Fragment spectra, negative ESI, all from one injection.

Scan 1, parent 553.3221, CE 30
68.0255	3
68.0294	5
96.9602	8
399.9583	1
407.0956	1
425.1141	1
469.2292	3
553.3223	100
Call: Ion formula probably C30H49O7S-. This scan alone may not settle the call. Observed at 11.0 min.

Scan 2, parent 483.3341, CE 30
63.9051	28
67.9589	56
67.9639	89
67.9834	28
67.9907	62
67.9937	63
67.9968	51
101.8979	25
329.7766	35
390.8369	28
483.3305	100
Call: Ion formula probably C27H47O7-. This scan alone may not settle the call. Some main peaks are unassigned, so the spectrum may be mixed. Observed at 11.1 min.

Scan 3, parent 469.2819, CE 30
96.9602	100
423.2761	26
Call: Ion formula probably C25H41O8-. The spectrum may be mixed. Observed at 11.1 min.

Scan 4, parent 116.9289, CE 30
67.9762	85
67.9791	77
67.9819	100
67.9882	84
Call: Reads as inorganic or metal-containing ion. (p = 0.65). Observed at 11.1 min.

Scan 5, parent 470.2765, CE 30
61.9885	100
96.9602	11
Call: Ion formula probably C24H40NO8-. This scan alone may not settle the call. (p = 0.79). Observed at 11.1 min.

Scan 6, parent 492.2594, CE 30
61.9885	84
67.9910	5
84.0092	100	C3H2NO2-
405.2464	4
407.2796	6
492.2587	74	precursor
Call: Ion formula probably C24H39NNaO8-. This ion alone may not settle the call. (p = 0.79) The spectrum may be mixed. Observed at 11.1 min.

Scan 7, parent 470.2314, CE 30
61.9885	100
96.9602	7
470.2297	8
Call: Ion formula probably C24H37O7S-. The selected precursor is its M+1 isotope peak. The spectrum may be mixed. Observed at 11.1 min.

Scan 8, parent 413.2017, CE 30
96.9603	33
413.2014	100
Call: Tentative formulas, best first: C21H33O6S- (score 0.21, explains 65%). Observed at 11.1 min.

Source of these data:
Mass spectrometer: Thermo Scientific Q Exactive Plus
